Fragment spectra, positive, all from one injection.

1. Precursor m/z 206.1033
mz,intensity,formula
73.0291,999,C3H5O2+
88.0760,131,C4H10NO+
105.1242,38,
114.0918,42,C6H12NO+ (C2H4O4 lost)
160.0964,721,C7H14NO3+ (CH2O2 lost)
206.1015,405,C8H16NO5+ precursor
Assignment: C8H16NO5+; most likely C8H15NO5 as [M+H]+. No structure assigned. RT 43.2 min.
Candidates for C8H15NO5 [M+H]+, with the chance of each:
  O=COCCN(CCO)CCOC=O (in silico): 12%
  none of these: 88%

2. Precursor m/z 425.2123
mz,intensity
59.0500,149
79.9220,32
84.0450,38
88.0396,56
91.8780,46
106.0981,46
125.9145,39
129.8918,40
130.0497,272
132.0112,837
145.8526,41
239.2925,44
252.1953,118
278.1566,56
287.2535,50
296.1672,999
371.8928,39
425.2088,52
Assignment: Neutral losses: C5H7NO3 to 296.1672. Low-mass fragments fit 130.0497 C5H8NO3+, 88.0396 C3H6NO2+, 59.0500 C3H7O+. Tentative formulas, best first: C21H33N2O5S+ (score 0.12, explains 68%). RT 43.3 min.

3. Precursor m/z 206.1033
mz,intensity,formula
73.0291,999,C3H5O2+
88.0761,137,C4H10NO+
114.0916,55,C6H12NO+ (C2H4O4 lost)
160.0965,759,C7H14NO3+ (CH2O2 lost)
206.1016,340,C8H16NO5+ precursor
Assignment: C8H16NO5+; most likely C8H15NO5 as [M+H]+. No structure assigned. RT 43.3 min.
Candidates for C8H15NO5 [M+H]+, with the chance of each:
  O=COCCN(CCO)CCOC=O (in silico): 12%
  none of these: 88%

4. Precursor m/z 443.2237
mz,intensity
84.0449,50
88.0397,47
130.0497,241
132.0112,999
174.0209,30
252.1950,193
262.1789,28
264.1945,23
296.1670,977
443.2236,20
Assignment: Low-mass fragments fit 130.0497 C5H8NO3+, 84.0449 C4H6NO+. Tentative formulas, best first: C21H35N2O6S+ (score 0.10, explains 100%). RT 43.3 min.

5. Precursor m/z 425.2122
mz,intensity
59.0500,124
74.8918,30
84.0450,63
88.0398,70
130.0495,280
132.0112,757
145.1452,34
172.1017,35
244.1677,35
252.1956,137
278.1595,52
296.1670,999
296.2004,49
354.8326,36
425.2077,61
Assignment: Neutral losses: C5H7NO3 to 296.1670. Low-mass fragments fit 88.0398 C3H6NO2+, 84.0450 C4H6NO+, 59.0500 C3H7O+. Tentative formulas, best first: C21H33N2O5S+ (score 0.16, explains 93%). RT 43.3 min.

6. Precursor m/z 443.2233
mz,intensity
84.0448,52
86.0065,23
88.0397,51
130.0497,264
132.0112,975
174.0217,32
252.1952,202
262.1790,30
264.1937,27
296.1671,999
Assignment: Low-mass fragments fit 130.0497 C5H8NO3+, 88.0397 C3H6NO2+, 84.0448 C4H6NO+. Tentative formulas, best first: C21H35N2O6S+ (score 0.10, explains 100%). RT 43.3 min.

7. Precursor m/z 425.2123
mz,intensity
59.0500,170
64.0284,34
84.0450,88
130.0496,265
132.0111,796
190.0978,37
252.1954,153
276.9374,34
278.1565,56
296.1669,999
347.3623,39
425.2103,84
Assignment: Neutral losses: C5H7NO3 to 296.1669. Low-mass fragments fit 84.0450 C4H6NO+, 59.0500 C3H7O+. Tentative formulas, best first: C21H33N2O5S+ (score 0.18, explains 87%). RT 43.3 min.

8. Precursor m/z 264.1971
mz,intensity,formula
52.0605,46,
85.0447,55,
85.0652,68,C5H9O+
110.0605,141,C6H8NO+
129.8672,53,
162.8689,56,
217.8387,62,
230.9291,84,
236.1996,96,C15H26NO+ (CO lost)
246.1846,343,C16H24NO+ (H2O lost)
264.1949,999,C16H26NO2+ precursor
Assignment: C16H26NO2+; most likely C16H25NO2 as [M+H]+. No structure assigned. RT 43.3 min.
Candidates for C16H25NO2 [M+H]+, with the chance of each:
  Fawcettimine, CC1CC2CC(=O)C3CCCN4CCCC23C4(O)C1: 20%
  Lycodoline, CC1CC2CC(=O)C3CCCN4CCCC2(O)C34C1: 16%
  CC1(C)CC2CC(C)(CN2CC(O)c2ccco2)C1: 7%
  none of these: 57%

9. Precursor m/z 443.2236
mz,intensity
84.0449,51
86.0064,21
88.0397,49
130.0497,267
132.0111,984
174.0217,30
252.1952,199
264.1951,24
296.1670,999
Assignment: Low-mass fragments fit 130.0497 C5H8NO3+, 84.0449 C4H6NO+. Tentative formulas, best first: C21H35N2O6S+ (score 0.08, explains 100%). RT 43.3 min.

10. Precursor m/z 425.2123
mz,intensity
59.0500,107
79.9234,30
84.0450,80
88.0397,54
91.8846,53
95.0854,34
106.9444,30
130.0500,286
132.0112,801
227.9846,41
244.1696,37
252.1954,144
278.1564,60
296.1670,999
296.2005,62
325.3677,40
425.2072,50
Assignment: Neutral losses: C5H7NO3 to 296.1670. Low-mass fragments fit 130.0500 C5H8NO3+, 88.0397 C3H6NO2+, 84.0450 C4H6NO+, 59.0500 C3H7O+. Tentative formulas, best first: C21H33N2O5S+ (score 0.16, explains 86%). RT 43.3 min.

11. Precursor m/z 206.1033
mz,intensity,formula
73.0291,999,C3H5O2+
88.0762,131,C4H10NO+
91.8782,81,
114.0915,103,C6H12NO+ (C2H4O4 lost)
160.0964,891,C7H14NO3+ (CH2O2 lost)
206.1015,425,C8H16NO5+ precursor
Assignment: C8H16NO5+; most likely C8H15NO5 as [M+H]+. No structure assigned. Likely class: Carboxylic acids and derivatives. RT 43.3 min.
Candidates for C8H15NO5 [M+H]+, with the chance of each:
  O=COCCN(CCO)CCOC=O (in silico): 12%
  none of these: 88%

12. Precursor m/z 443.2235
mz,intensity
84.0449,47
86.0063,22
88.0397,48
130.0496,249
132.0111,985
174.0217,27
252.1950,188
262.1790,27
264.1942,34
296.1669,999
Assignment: Tentative formulas, best first: C21H35N2O6S+ (score 0.11, explains 100%). RT 43.4 min.

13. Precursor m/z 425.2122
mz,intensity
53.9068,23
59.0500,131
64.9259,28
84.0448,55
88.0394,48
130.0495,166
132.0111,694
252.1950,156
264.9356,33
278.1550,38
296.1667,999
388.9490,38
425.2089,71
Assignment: Neutral losses: C5H7NO3 to 296.1667. Low-mass fragments fit 84.0448 C4H6NO+, 59.0500 C3H7O+. Tentative formulas, best first: C21H33N2O5S+ (score 0.16, explains 84%). RT 43.4 min.

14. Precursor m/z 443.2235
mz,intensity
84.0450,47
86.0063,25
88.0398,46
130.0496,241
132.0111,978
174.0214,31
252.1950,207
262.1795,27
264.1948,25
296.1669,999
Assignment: Tentative formulas, best first: C21H35N2O6S+ (score 0.11, explains 100%). RT 43.4 min.

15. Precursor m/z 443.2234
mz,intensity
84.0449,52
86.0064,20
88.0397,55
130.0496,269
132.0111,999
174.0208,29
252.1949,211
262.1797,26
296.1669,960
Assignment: Low-mass fragments fit 130.0496 C5H8NO3+, 88.0397 C3H6NO2+, 84.0449 C4H6NO+. Tentative formulas, best first: C21H35N2O6S+ (score 0.12, explains 100%). RT 43.4 min.

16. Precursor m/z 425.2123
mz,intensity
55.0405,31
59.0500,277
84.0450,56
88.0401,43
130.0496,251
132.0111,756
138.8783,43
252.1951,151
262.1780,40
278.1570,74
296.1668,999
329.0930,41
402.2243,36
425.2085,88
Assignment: Neutral losses: C5H7NO3 to 296.1668. Low-mass fragments fit 84.0450 C4H6NO+, 59.0500 C3H7O+. Tentative formulas, best first: C21H33N2O5S+ (score 0.21, explains 88%). RT 43.4 min.

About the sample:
Source: Streptomyces coelicolor
Mass spectrometer: Diones UltiMate 3000
Preparation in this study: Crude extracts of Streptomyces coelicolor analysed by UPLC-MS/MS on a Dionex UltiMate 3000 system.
Title: Streptomyces data August 2019
